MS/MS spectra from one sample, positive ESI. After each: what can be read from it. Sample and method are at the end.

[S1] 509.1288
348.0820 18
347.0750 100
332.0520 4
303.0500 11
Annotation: The ion is C23H25O13+. This scan alone may not settle the call. It comes off at 4.1 min.

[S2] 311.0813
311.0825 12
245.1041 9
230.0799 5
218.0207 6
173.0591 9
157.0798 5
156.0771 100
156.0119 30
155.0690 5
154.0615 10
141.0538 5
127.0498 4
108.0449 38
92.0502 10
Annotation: Likely Sulfadimethoxine, COc1cc(NS(=O)(=O)c2ccc(N)cc2)nc(OC)n1 (C12H14N4O4S, [M+H]+). Class: Benzene and substituted derivatives. It comes off at 4.4 min.
Structure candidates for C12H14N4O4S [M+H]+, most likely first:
  79% Sulfadimethoxine, COc1cc(NS(=O)(=O)c2ccc(N)cc2)nc(OC)n1
  9% sulphamoprine, COc1cc(OC)nc(NS(=O)(=O)c2ccc(N)cc2)n1
  5% Sulfadoxine, COc1ncnc(NS(=O)(=O)c2ccc(N)cc2)c1OC
  7% something else
Annotated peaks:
  92.0502 C6H6N+ from *c1ccc(N)cc1
  108.0449 C6H6NO+
  127.0498 C5H7N2O2+
  154.0615 C6H8N3O2+ from *Nc1cc(OC)nc(OC)n1
  156.0119 C6H6NO2S+ from *S(=O)(=O)c1ccc(N)cc1
  156.0771 C6H10N3O2+ from *Nc1cc(OC)nc(OC)n1
  245.1041 C12H13N4O2+ (loss of H2O2S)
  311.0825 C12H15N4O4S+ (precursor)

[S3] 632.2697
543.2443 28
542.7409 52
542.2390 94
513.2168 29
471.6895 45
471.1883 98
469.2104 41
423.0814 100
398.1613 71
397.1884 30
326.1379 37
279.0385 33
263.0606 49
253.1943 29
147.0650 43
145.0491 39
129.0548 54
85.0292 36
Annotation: Ion formula probably C32H42NO12+. Another ion of the same compound would help confirm this. It comes off at 4.9 min.
Annotated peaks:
  85.0292 C4H5O2+
  129.0548 C6H9O3+
  145.0491 C6H9O4+
  147.0650 C6H11O4+
  263.0606 C6H15O11+
  279.0385 C12H9NO7+•
  397.1884 C23H27NO5+•
  398.1613 C22H24NO6+
  423.0814 C18H17NO11+•
  469.2104 C26H31NO7+•
  471.1883 C22H31O11+
  513.2168 C31H31NO6+•
  542.2390 C29H36NO9+ (loss of C3H6O3)

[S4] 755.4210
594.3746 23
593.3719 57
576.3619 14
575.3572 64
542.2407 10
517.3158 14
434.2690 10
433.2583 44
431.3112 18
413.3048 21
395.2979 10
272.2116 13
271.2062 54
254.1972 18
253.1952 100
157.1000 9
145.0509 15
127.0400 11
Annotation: [M+H]+ of C39H62O14; a weak lead is CC1C2C(CC3C4CC=C5CC(OC6OC(CO)C(O)C(O)C6O)CCC5(C)C4CCC32C)OC12CCC(C)(COC1OC(CO)C(O)C(O)C1O)O2 or something close to it. Class: Steroids and steroid derivatives. It comes off at 4.9 min.
Structure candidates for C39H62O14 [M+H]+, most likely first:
  24% CC1C2C(CC3C4CC=C5CC(OC6OC(CO)C(O)C(O)C6O)CCC5(C)C4CCC32C)OC12CCC(C)(COC1OC(CO)C(O)C(O)C1O)O2
  9% C=C(CCC1(O)OC2CC3C4CC=C5CC(OC6OC(CO)C(O)C(O)C6O)CCC5(C)C4CCC3(C)C2C1C)COC1OC(CO)C(O)C(O)C1O (in silico)
  67% something else
Annotated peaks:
  127.0400 C6H7O3+
  253.1952 C19H25+
  271.2062 C19H27O+
  413.3048 C27H41O3+
  433.2583 C25H37O6+
  517.3158 C30H45O7+
  575.3572 C33H51O8+

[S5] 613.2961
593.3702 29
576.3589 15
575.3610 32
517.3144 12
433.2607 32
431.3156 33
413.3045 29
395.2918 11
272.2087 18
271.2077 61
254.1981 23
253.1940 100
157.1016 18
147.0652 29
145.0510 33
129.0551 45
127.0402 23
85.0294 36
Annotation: Small ions: 157.1016 C12H13+, 145.0510 C7H5N4+, 129.0551 C6H9O3+. Formula: undetermined. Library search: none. It comes off at 4.9 min.

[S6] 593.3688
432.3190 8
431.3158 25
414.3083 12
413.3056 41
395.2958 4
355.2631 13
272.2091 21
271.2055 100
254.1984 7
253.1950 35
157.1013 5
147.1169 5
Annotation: [M+H]+ of C33H52O9; a weak lead is CC1C2C(CC3C4CC=C5CC(O)CCC5(C)C4CCC32C)OC12CCC(C)(COC1OC(CO)C(O)C(O)C1O)O2 or something close to it. Class: Steroids and steroid derivatives. It comes off at 4.9 min.
Annotated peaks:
  147.1169 C11H15+
  157.1013 C12H13+
  253.1950 C19H25+
  271.2055 C19H27O+
  355.2631 C24H35O2+
  395.2958 C27H39O2+
  413.3056 C27H41O3+
  431.3158 C27H43O4+

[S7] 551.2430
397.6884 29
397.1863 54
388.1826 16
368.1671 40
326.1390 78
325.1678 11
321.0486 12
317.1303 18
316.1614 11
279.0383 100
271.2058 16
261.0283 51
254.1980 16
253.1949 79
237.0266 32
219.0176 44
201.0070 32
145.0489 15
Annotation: Formula: undetermined. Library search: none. It comes off at 4.9 min.

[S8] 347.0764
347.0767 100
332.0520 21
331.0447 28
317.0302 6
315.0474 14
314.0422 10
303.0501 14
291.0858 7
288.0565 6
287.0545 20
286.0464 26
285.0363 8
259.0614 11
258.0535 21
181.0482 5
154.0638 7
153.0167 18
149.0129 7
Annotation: [M+H]+ of C17H14O8: Syringetin, COc1cc(-c2oc3cc(O)cc(O)c3c(=O)c2O)cc(OC)c1O, or an isomer much like it. It comes off at 5.0 min.

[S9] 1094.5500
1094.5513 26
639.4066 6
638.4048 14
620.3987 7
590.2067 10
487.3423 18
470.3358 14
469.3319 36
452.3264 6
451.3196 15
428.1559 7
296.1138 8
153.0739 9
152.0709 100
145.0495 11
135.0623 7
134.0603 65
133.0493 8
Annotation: [M+H]+ of C55H83NO21; a weak lead is avenacin A-1, CNc1ccccc1C(=O)OC1CC2(C)C(O)CC3(C)C4(C)CCC5C(C)(CO)C(OC6OCC(OC7OC(CO)C(O)C(O)C7O)C(O)C6OC6OC(CO)C(O)C(O)C6O)CCC5(C)C4CC4OC43C2CC1(C)C=O or something close to it. Class: Prenol lipids. It comes off at 5.7 min.
Structure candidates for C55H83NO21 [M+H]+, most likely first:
  56% avenacin A-1, CNc1ccccc1C(=O)OC1CC2(C)C(O)CC3(C)C4(C)CCC5C(C)(CO)C(OC6OCC(OC7OC(CO)C(O)C(O)C7O)C(O)C6OC6OC(CO)C(O)C(O)C6O)CCC5(C)C4CC4OC43C2CC1(C)C=O
  11% CNc1ccccc1C(=O)OC1CC2(C)CCC3(C)C4(C)CCC5C(C)(CO)C(OC6OCC(OC7OC(CO)C(O)C(O)C7O)C(O)C6OC6OC(CO)C(O)C(O)C6O)CCC5(C)C4CC4OC43C2(O)CC1(C)C=O
  10% CNc1ccc(C(=O)OC2CC3(C)CCC4(C)C5(C)CCC6C(C)(CO)C(OC7OCC(OC8OC(CO)C(O)C(O)C8O)C(O)C7OC7OC(CO)C(O)C(O)C7O)CCC6(C)C5CC5OC54C3(O)CC2(C)C=O)cc1
  23% something else
Annotated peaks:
  133.0493 C5H9O4+
  134.0603 C8H8NO+
  145.0495 C6H9O4+
  152.0709 C8H10NO2+
  296.1138 C14H18NO6+
  428.1559 C19H26NO10+
  469.3319 C30H45O4+
  487.3423 C30H47O5+
  638.4048 C38H56NO7+
  1094.5513 C55H84NO21+ (precursor)

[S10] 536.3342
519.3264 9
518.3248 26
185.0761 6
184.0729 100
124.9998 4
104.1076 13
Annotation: Ion C26H51NO8P+, likely [M+H]+ of C26H50NO8P; structure open. Class: Glycerophospholipids. It comes off at 5.8 min.
Annotated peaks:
  104.1076 C5H14NO+
  124.9998 C2H6O4P+
  184.0729 C5H15NO4P+
  518.3248 C26H49NO7P+ (loss of H2O)

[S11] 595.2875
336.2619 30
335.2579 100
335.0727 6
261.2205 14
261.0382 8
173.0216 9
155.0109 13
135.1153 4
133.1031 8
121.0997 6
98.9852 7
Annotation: Probably LPI 18:3, C27H47O12P, as [M+H]+. Another ion of the same compound would help confirm this. It comes off at 6.3 min.
Annotated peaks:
  98.9852 H4O4P+
  155.0109 C3H8O5P+
  173.0216 C3H10O6P+
  261.0382 C6H14O9P+
  335.2579 C21H35O3+

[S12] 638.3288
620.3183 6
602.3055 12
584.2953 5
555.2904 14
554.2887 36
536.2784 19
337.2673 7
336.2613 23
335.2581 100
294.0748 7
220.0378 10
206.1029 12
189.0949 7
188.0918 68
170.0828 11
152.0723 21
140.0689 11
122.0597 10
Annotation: [M+H]+ of C29H52NO12P; a weak lead is Hexosyl LPE 18:3, CCC=CCC=CCC=CCCCCCCCC(=O)OC(CO)COP(=O)(O)OCCNC1OC(CO)C(O)C(O)C1O or something close to it. Class: Glycerophospholipids. It comes off at 6.3 min.
Structure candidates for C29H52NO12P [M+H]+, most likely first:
  19% Hexosyl LPE 18:3, CCC=CCC=CCC=CCCCCCCCC(=O)OC(CO)COP(=O)(O)OCCNC1OC(CO)C(O)C(O)C1O
  7% CCC=CCC=CCC=CCCCCCCCC(=O)OCC(O)COP(=O)(O)OCCNCC1(O)OCC(O)C(O)C1O (in silico)
  4% CCC=CCC=CCC=CCCCCCCCC(=O)OC(CO)COP(=O)(O)OCCNCC1(O)OCC(O)C(O)C1O (in silico)
  70% something else
Annotated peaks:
  122.0597 C7H8NO+
  188.0918 C8H14NO4+
  206.1029 C8H16NO5+
  220.0378 C7H11NO5P+
  294.0748 C10H17NO7P+
  335.2581 C21H35O3+
  536.2784 C28H43NO7P+
  554.2887 C28H45NO8P+ (loss of CH8O4)
  620.3183 C29H51NO11P+ (loss of H2O)

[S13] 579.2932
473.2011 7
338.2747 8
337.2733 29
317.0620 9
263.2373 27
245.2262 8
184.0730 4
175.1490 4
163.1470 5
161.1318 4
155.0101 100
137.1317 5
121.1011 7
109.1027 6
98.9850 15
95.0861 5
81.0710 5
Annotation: Ion formula probably C27H48O11P+. Class: Glycerophospholipids. It comes off at 6.5 min.
Annotated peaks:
  81.0710 C6H9+
  95.0861 C7H11+
  98.9850 H4O4P+
  121.1011 C9H13+
  137.1317 C10H17+
  155.0101 C3H8O5P+
  175.1490 C13H19+
  245.2262 C18H29+
  263.2373 C18H31O+
  337.2733 C21H37O3+

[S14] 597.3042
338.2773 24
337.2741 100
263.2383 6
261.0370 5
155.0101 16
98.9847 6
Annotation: Tentatively the lipid LPI 18:2 (C27H49O12P, [M+H]+). It comes off at 6.6 min.
Annotated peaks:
  98.9847 H4O4P+
  155.0101 C3H8O5P+
  261.0370 C6H14O9P+
  263.2383 C18H31O+
  337.2741 C21H37O3+

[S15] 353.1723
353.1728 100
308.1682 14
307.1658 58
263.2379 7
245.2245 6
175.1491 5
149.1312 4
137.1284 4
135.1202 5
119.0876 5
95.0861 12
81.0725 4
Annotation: The ion is C20H26NaO4+. Another ion of the same compound would help confirm this. It comes off at 6.6 min.

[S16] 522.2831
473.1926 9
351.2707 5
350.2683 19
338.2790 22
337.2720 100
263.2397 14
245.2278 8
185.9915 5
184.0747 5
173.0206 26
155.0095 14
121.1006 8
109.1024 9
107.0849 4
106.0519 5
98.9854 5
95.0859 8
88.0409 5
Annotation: The ion is C24H45NO9P+. This scan alone may not settle the call. It comes off at 6.7 min.

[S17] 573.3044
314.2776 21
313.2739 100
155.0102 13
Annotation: Probably LPI 16:0, C25H49O12P, as [M+H]+. It comes off at 6.7 min.
Annotated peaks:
  155.0102 C3H8O5P+
  313.2739 C19H37O3+

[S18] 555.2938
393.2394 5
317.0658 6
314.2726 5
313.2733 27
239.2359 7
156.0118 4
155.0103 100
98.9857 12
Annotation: Probably LPI 16:0, C25H49O12P, as [M+H-H2O]+. It comes off at 6.7 min.
Annotated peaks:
  155.0103 C3H8O5P+
  313.2733 C19H37O3+
  393.2394 C19H38O6P+

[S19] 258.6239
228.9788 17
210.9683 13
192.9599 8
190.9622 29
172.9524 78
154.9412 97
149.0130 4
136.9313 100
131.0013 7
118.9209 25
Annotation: Reads as inorganic or metal-containing ion. It comes off at 6.8 min.

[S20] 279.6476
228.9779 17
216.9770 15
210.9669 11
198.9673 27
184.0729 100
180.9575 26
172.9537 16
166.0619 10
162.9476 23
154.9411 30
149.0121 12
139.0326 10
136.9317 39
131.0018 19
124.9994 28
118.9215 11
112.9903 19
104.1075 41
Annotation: Reads as inorganic or metal-containing ion. This scan alone may not settle the call. It comes off at 6.8 min.

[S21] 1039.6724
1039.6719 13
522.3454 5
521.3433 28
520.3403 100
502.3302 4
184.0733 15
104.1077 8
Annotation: Ion formula probably C52H101N2O14P2+. Much of the strong signal is not assigned to this ion. It comes off at 6.8 min.

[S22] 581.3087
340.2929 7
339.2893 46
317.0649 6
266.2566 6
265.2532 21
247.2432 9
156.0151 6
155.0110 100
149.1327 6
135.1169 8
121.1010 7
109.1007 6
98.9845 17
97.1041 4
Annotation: Tentatively the lipid LPI 18:1 (C27H51O12P, [M+H-H2O]+). It comes off at 6.9 min.
Annotated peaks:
  98.9845 H4O4P+
  109.1007 C8H13+
  121.1010 C9H13+
  135.1169 C10H15+
  149.1327 C11H17+
  155.0110 C3H8O5P+
  247.2432 C18H31+
  265.2532 C18H33O+
  317.0649 C9H18O10P+
  339.2893 C21H39O3+

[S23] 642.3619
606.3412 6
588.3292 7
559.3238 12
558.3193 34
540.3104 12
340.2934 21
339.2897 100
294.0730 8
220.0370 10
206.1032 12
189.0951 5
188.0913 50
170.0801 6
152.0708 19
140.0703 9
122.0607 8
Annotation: Small ions: 152.0708 C8H10NO2+, 122.0607 C7H8NO+. Formula: undetermined. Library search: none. It comes off at 7.0 min.

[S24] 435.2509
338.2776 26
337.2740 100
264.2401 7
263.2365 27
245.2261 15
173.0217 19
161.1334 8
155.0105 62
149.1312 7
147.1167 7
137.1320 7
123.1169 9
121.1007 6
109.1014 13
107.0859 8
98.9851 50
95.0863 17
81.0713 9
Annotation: Tentatively the lipid LPA 18:2 (C21H39O7P, [M+H]+). It comes off at 7.1 min.
Annotated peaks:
  95.0863 C7H11+
  98.9851 H4O4P+
  107.0859 C8H11+
  109.1014 C8H13+
  121.1007 C9H13+
  123.1169 C9H15+
  137.1320 C10H17+
  147.1167 C11H15+
  155.0105 C3H8O5P+
  161.1334 C12H17+
  173.0217 C3H10O6P+
  245.2261 C18H29+
  263.2365 C18H31O+
  337.2740 C21H37O3+ (loss of H3PO4)

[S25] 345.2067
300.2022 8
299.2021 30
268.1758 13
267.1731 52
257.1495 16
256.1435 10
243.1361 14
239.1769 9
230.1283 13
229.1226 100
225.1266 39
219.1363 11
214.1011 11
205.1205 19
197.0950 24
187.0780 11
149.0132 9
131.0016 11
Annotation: The ion is C21H29O4+. This scan alone may not settle the call. It comes off at 7.3 min.

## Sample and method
Source given for the study: food metagenome
MS platform: maXis
Method: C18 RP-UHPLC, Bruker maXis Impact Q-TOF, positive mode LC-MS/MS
Material: food and beverage
Extract: ethanol
Dataset: Global Foodomics dataset 3500
